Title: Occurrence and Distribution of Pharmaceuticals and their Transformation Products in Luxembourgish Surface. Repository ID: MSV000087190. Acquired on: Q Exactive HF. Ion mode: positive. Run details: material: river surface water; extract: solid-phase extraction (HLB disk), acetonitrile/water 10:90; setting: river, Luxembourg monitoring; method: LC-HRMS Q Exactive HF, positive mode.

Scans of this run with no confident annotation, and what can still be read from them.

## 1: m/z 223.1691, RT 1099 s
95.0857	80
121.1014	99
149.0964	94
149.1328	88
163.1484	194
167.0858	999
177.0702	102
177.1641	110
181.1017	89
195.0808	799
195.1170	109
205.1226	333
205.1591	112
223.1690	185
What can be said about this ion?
Tentative composition C14H23O2+. Some main peaks are unassigned, so the spectrum may be mixed.

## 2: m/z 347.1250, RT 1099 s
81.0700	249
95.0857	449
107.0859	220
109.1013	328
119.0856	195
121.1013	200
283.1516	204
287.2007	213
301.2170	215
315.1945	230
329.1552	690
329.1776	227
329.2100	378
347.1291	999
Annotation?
The ion is C20H20NaO4+. This ion alone may not settle the call.

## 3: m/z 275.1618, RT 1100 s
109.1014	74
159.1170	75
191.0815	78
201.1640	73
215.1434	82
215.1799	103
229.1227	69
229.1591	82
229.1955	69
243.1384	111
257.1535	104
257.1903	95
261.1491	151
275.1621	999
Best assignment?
Ion C15H24NaO3+, likely [M+Na]+ of C15H24O3; structure open. This ion alone may not settle the call.
Peaks:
109.1014 C8H13+
159.1170 C12H15+
201.1640 C15H21+ loss of H3NaO3
215.1434 C15H19O+ loss of H5NaO2
275.1621 C15H24NaO3+ precursor

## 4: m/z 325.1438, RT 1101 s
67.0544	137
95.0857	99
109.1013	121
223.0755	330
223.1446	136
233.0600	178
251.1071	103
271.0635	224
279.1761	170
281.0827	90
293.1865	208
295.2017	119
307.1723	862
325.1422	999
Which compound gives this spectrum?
Tentative composition C20H21O4+. A better scan would help confirm this.

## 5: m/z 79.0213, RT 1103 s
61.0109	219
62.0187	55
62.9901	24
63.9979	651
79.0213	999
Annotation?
C2H6OS, seen as [M+H]+; assigned to Dimethyl sulfoxide, C[S+](C)[O-].
Candidates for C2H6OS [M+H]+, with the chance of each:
Dimethyl sulfoxide, C[S+](C)[O-]: 0.90
something else: 0.10
Peaks:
61.0109 C2H5S+ loss of H2O
79.0213 C2H7OS+ precursor

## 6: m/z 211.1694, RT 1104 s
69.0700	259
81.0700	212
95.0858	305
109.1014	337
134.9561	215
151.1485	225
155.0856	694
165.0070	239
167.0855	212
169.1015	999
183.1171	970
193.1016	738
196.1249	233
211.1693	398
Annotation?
Tentative composition C13H23O2+.

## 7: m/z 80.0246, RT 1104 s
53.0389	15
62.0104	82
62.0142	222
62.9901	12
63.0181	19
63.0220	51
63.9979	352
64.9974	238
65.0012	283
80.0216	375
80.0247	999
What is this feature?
The ion is C2H7OS+. The selected precursor is its M+1 isotope peak.

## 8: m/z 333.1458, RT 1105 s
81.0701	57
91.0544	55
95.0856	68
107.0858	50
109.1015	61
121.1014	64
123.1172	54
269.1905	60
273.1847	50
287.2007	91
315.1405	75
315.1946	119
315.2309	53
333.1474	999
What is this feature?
The ion is C20H22NaO3+. This ion alone may not settle the call.
Peaks:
81.0701 C6H9+
91.0544 C7H7+
95.0856 C7H11+
107.0858 C8H11+
109.1015 C8H13+
121.1014 C9H13+
123.1172 C9H15+
333.1474 C20H22NaO3+ precursor
